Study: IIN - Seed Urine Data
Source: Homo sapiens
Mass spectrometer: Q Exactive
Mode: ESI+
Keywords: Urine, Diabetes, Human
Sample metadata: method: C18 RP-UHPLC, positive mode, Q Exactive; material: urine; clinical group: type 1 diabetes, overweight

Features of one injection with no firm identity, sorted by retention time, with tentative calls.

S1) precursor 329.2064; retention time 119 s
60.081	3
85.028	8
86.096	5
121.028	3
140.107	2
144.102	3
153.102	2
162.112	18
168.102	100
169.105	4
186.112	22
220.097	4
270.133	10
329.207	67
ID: Likely formula C16H28N2O5 ([M+H]+, ion C16H29N2O5+). Estimated probability 0.82.
Possible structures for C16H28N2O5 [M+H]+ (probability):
- C[N+](C)(C)CC(CC(=O)[O-])OC(=O)CCC(=O)N1CCCCC1 (in silico) (0.18)
- not listed (0.82)
Peaks:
- 85.028 C4H5O2+
- 86.096 C5H12N+
- 162.112 C7H16NO3+
- 168.102 C9H14NO2+
- 186.112 C9H16NO3+
- 270.133 C13H20NO5+
- 329.207 C16H29N2O5+ precursor

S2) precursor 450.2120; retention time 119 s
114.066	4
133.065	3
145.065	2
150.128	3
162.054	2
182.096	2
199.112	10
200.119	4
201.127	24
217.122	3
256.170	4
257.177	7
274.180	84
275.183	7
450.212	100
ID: Likely formula C23H31NO8 ([M+H]+, ion C23H32NO8+). Estimated probability 0.82.
Possible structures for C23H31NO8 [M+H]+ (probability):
- C[N+]1([O-])CCC23CCCCC2C1Cc1ccc(OC2OC(C(=O)O)C(O)C(O)C2O)cc13 (in silico) (0.11)
- CN1CCC23CCCCC2C1C(O)c1ccc(OC2OC(C(=O)O)C(O)C(O)C2O)cc13 (0.11)
- not listed (0.78)
Peaks:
- 199.112 C14H15O+
- 201.127 C14H17O+
- 256.170 C17H22NO+
- 274.180 C17H24NO2+
- 450.212 C23H32NO8+ precursor

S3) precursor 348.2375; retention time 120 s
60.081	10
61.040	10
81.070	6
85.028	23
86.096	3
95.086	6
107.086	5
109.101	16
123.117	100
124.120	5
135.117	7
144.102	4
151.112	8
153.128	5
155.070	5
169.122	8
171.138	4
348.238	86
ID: Best ion formula, uncertain: C17H34NO6+. Another ion of the same compound would help confirm this. Estimated probability 0.88.
Peaks:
- 60.081 C3H10N+
- 81.070 C6H9+
- 85.028 C4H5O2+
- 95.086 C7H11+
- 107.086 C8H11+
- 109.101 C8H13+
- 123.117 C9H15+
- 135.117 C10H15+
- 151.112 C10H15O+
- 153.128 C10H17O+
- 155.070 C8H11O3+
- 169.122 C10H17O2+
- 348.238 C17H34NO6+ precursor

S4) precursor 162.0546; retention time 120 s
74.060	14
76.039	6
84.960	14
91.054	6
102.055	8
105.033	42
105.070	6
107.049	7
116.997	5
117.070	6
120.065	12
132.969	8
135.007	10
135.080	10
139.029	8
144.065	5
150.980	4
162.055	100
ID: Best ion formula, uncertain: C9H8NO2+.

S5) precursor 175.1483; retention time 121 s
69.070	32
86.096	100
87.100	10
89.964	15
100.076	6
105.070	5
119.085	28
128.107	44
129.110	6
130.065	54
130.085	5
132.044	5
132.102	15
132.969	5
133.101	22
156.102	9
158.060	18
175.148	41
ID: Losses from the precursor: C3H6 to 133.101, C4H8 to 119.085. Low-mass fragments fit 133.101 C10H13+, 119.085 C9H11+, 105.070 C8H9+, 69.070 C5H9+. Formula: undetermined. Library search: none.

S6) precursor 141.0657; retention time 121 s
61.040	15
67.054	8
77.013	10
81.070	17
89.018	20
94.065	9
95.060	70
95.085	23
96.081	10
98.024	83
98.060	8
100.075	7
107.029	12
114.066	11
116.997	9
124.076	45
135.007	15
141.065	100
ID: Likely formula C6H8N2O2 ([M+H]+, ion C6H9N2O2+). Estimated probability 0.89.
Peaks:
- 67.054 C5H7+
- 77.013 C4HN2+
- 95.060 C5H7N2+
- 98.024 C4H4NO2+
- 98.060 C5H8NO+
- 141.065 C6H9N2O2+ precursor

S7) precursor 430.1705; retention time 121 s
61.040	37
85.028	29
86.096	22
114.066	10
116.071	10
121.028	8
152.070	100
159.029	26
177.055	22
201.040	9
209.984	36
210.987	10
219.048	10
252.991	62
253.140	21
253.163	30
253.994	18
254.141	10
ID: Best ion formula, uncertain: C19H28NO10+.

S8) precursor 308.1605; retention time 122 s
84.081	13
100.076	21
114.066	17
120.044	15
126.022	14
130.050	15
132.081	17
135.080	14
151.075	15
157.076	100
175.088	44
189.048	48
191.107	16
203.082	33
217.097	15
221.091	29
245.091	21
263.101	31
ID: Best ion formula, uncertain: C15H22N3O4+. The call may need more than this one scan. Estimated probability 0.65.
Peaks:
- 84.081 C5H10N+
- 100.076 C5H10NO+
- 114.066 C4H8N3O+
- 120.044 C7H6NO+
- 130.050 C5H8NO3+
- 132.081 C9H10N+
- 135.080 C9H11O+
- 151.075 C9H11O2+
- 157.076 C10H9N2+
- 191.107 C12H15O2+
- 203.082 C11H11N2O2+
- 217.097 C12H13N2O2+
- 221.091 C11H13N2O3+
- 245.091 C13H13N2O3+
- 263.101 C13H15N2O4+
